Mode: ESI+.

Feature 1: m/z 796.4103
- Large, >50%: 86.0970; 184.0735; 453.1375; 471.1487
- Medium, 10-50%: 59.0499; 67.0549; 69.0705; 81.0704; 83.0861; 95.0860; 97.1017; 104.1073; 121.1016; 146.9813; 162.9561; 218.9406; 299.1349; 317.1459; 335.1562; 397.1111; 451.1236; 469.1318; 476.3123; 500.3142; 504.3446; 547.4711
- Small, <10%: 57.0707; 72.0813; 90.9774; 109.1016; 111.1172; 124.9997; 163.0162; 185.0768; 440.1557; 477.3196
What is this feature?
Small ions: 121.1016 C9H13+, 104.1073 C5H14NO+, 97.1017 C7H13+, 95.0860 C7H11+, 86.0970 C5H12N+, 83.0861 C6H11+, 81.0704 C6H9+, 69.0705 C5H9+, 67.0549 C5H7+, 59.0499 C3H7O+, 57.0707 C4H9+. No confident formula. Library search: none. RT = 3940 s

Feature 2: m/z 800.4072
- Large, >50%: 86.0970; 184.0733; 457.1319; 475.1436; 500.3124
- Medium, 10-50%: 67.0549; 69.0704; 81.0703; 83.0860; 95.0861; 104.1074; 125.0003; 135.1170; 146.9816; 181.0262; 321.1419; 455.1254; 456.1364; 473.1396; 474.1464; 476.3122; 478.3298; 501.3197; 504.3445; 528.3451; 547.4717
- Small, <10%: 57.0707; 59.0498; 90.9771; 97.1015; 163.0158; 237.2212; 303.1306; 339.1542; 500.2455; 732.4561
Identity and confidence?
Small ions: 135.1170 C10H15+, 104.1074 C5H14NO+, 97.1015 C7H13+, 95.0861 C7H11+, 86.0970 C5H12N+, 83.0860 C6H11+, 81.0703 C6H9+, 69.0704 C5H9+, 67.0549 C5H7+, 59.0498 C3H7O+. Often a marker: 104.1074 (choline); isomers are possible. No confident formula. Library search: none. RT = 3912 s

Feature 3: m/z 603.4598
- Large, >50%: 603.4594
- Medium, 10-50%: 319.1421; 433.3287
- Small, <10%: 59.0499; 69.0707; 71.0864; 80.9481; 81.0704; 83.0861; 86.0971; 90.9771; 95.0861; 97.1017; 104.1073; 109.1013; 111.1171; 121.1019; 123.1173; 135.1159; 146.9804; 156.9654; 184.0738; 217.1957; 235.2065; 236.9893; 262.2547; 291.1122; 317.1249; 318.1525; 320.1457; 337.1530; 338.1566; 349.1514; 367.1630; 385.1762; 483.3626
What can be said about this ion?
Small ions: 111.1171 C8H15+, 109.1013 C8H13+, 104.1073 C5H14NO+, 97.1017 C7H13+, 95.0861 C7H11+, 86.0971 C5H12N+, 83.0861 C6H11+, 81.0704 C6H9+, 71.0864 C5H11+, 69.0707 C5H9+, 59.0499 C3H7O+. No confident formula. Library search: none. RT = 3935 s

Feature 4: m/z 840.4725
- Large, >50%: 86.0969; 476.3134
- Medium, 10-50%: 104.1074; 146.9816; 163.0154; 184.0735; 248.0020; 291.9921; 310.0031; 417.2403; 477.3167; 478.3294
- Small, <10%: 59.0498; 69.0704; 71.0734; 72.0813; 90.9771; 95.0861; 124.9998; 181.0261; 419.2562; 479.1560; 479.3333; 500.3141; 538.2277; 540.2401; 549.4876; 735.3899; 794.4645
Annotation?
Small ions: 104.1074 C5H14NO+, 86.0969 C5H12N+, 69.0704 C5H9+, 59.0498 C3H7O+. No confident formula. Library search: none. RT = 3925 s

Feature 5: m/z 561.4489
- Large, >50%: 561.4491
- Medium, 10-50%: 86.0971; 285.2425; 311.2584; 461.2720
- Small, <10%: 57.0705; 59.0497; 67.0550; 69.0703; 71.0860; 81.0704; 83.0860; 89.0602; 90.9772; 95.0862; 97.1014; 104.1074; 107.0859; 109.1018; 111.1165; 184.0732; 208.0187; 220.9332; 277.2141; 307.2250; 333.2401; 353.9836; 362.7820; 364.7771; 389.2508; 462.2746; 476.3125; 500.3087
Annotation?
Small ions: 109.1018 C8H13+, 107.0859 C8H11+, 104.1074 C5H14NO+, 97.1014 C7H13+, 95.0862 C7H11+, 89.0602 C4H9O2+, 86.0971 C5H12N+, 83.0860 C6H11+, 81.0704 C6H9+, 71.0860 C5H11+, 69.0703 C5H9+, 67.0550 C5H7+, 59.0497 C3H7O+, 57.0705 C4H9+. No confident formula. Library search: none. RT = 3929 s

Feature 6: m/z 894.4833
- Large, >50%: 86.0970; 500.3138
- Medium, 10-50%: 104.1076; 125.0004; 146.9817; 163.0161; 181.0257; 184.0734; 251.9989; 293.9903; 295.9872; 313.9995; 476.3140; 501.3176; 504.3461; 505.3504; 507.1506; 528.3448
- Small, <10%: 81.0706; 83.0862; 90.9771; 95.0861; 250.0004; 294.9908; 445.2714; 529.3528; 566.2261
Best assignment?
Small ions: 104.1076 C5H14NO+, 95.0861 C7H11+, 86.0970 C5H12N+, 83.0862 C6H11+, 81.0706 C6H9+. Often a marker: 104.1076 (choline); isomers are possible. No confident formula. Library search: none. RT = 3913 s

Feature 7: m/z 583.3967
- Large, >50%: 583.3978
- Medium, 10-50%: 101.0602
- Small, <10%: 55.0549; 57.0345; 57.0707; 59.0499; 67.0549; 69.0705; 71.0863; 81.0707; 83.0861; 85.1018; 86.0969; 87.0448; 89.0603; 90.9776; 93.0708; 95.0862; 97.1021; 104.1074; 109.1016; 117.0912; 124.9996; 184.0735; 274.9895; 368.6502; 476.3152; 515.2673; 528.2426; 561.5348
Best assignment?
Small ions: 104.1074 C5H14NO+, 101.0602 C5H9O2+, 97.1021 C7H13+, 95.0862 C7H11+, 93.0708 C7H9+, 89.0603 C4H9O2+, 86.0969 C5H12N+, 85.1018 C6H13+, 83.0861 C6H11+, 81.0707 C6H9+, 71.0863 C5H11+, 69.0705 C5H9+, 67.0549 C5H7+, 59.0499 C3H7O+, 57.0707 C4H9+. Often a marker: 104.1074 (choline), 89.0603 (polyethylene glycol unit); isomers are possible. Candidate ion formulas, none certain: C31H55N2O8+, score 0.10. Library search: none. RT = 3934 s

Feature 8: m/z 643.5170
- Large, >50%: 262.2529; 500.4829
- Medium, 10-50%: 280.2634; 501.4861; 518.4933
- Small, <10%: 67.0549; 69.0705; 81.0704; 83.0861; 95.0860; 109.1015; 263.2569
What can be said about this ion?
Tentatively CCCCCCCCCC=CCCC=CC(O)C(COP(=O)(O)CCN)NC(=O)CCCCCCCCCCCCCCC or a related isomer (C36H71N2O5P, [M+H]+). Class: Sphingolipids. Estimated probability 0.52. RT = 3917 s.
Peaks:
67.0549 C5H7+
69.0705 C5H9+
81.0704 C6H9+
83.0861 C6H11+
95.0860 C7H11+
109.1015 C8H13+
262.2529 C18H32N+
280.2634 C18H34NO+
500.4829 C34H62NO+
518.4933 C34H64NO2+
Ranked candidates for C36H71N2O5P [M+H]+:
28% CCCCCCCCCC=CCCC=CC(O)C(COP(=O)(O)CCN)NC(=O)CCCCCCCCCCCCCCC
72% something else

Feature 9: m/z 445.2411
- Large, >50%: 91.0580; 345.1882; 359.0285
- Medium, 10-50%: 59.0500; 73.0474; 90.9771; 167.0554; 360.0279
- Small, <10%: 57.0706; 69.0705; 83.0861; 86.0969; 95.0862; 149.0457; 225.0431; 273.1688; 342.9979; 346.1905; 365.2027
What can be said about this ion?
Ion formula probably C18H33N6O7+. This spectrum alone may not be enough to confirm it. RT = 3923 s

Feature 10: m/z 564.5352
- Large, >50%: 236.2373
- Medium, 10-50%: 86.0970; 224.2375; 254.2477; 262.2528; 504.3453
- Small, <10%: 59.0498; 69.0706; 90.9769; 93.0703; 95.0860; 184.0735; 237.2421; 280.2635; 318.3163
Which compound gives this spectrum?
C36H70NO3+; most likely C36H69NO3 as [M+H]+. No structure assigned. Estimated probability 0.95. RT = 3930 s.
Peaks:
59.0498 C3H7O+
69.0706 C5H9+
86.0970 C5H12N+
93.0703 C7H9+
95.0860 C7H11+
224.2375 C15H30N+
236.2373 C16H30N+
262.2528 C18H32N+
280.2635 C18H34NO+
318.3163 C22H40N+

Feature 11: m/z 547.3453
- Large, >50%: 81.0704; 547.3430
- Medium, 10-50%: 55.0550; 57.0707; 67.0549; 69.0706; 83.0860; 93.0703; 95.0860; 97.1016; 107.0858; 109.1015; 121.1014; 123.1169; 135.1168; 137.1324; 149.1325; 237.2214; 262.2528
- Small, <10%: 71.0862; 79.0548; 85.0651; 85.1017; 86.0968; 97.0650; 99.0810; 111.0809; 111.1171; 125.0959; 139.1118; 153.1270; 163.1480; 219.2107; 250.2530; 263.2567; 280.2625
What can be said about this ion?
Small ions: 149.1325 C11H17+, 137.1324 C10H17+, 135.1168 C10H15+, 123.1169 C9H15+, 121.1014 C9H13+, 111.1171 C8H15+, 111.0809 C7H11O+, 109.1015 C8H13+, 107.0858 C8H11+, 99.0810 C6H11O+, 97.1016 C7H13+, 97.0650 C6H9O+, 95.0860 C7H11+, 93.0703 C7H9+, 86.0968 C5H12N+, 85.1017 C6H13+, 85.0651 C5H9O+, 83.0860 C6H11+, 81.0704 C6H9+, 79.0548 C6H7+, 71.0862 C5H11+, 69.0706 C5H9+, 67.0549 C5H7+, 57.0707 C4H9+, 55.0550 C4H7+. No confident formula. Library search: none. RT = 3918 s

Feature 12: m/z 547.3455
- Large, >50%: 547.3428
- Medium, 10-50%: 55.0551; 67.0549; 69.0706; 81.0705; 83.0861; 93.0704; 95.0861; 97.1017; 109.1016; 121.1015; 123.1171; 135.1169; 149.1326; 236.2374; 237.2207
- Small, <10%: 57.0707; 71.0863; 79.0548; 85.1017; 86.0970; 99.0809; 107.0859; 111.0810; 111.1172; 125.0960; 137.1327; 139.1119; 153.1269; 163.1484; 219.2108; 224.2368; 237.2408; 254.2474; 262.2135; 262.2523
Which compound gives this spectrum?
Small ions: 163.1484 C12H19+, 149.1326 C11H17+, 139.1119 C9H15O+, 137.1327 C10H17+, 135.1169 C10H15+, 123.1171 C9H15+, 121.1015 C9H13+, 111.1172 C8H15+, 111.0810 C7H11O+, 109.1016 C8H13+, 107.0859 C8H11+, 99.0809 C6H11O+, 97.1017 C7H13+, 95.0861 C7H11+, 93.0704 C7H9+, 86.0970 C5H12N+, 85.1017 C6H13+, 83.0861 C6H11+, 81.0705 C6H9+, 79.0548 C6H7+, 71.0863 C5H11+, 69.0706 C5H9+, 67.0549 C5H7+, 57.0707 C4H9+. No confident formula. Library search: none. RT = 3939 s

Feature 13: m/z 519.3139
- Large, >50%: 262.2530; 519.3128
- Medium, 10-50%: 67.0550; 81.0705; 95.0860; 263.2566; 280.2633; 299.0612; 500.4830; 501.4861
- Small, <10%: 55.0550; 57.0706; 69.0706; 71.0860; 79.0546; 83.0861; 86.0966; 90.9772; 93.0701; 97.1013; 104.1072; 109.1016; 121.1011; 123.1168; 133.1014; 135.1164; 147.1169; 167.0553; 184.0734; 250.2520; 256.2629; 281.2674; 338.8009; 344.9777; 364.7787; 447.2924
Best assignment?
Ion formula probably C24H48NaO10+. This spectrum alone may not be enough to confirm it. Some main peaks are unassigned, so the spectrum may be mixed. RT = 3926 s

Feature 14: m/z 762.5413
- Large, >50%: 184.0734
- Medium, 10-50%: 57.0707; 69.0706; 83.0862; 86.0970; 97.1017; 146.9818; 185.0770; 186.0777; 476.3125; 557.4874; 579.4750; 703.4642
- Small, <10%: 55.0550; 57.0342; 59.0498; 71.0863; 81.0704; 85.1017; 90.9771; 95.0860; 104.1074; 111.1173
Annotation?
Ion formula probably C42H78NNaO7P+. Class: Glycerophospholipids. This scan alone may not settle the call. Estimated probability 0.83. RT = 3932 s.
Peaks:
55.0550 C4H7+
57.0342 C3H5O+
57.0707 C4H9+
59.0498 C3H7O+
69.0706 C5H9+
71.0863 C5H11+
81.0704 C6H9+
83.0862 C6H11+
85.1017 C6H13+
86.0970 C5H12N+
95.0860 C7H11+
97.1017 C7H13+
104.1074 C5H14NO+
111.1173 C8H15+
146.9818 C2H5NaO4P+
476.3125 C22H48NNaO6P+

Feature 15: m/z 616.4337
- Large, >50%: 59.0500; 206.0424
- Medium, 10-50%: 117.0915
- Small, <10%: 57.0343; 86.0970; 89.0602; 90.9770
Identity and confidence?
Small ions: 117.0915 C6H13O2+, 89.0602 C4H9O2+, 86.0970 C5H12N+, 59.0500 C3H7O+, 57.0343 C3H5O+. No confident formula. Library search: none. RT = 3934 s

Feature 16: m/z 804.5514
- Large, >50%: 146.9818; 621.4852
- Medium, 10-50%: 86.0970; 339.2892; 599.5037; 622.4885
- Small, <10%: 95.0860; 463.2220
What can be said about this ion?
A weak lead: PC 36:4, C44H80NO8P, [M+Na]+. Estimated probability 0.58. RT = 3924 s.
Peaks:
86.0970 C5H12N+
95.0860 C7H11+
146.9818 C2H5NaO4P+
463.2220 C23H37NaO6P+

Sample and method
Sample origin: Bathymodiolus puteoserpentis
Acquired on: Q Exactive
Preparation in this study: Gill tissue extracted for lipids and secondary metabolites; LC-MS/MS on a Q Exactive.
Material: gill tissue
Dataset: Bathymodiolus comp
MassIVE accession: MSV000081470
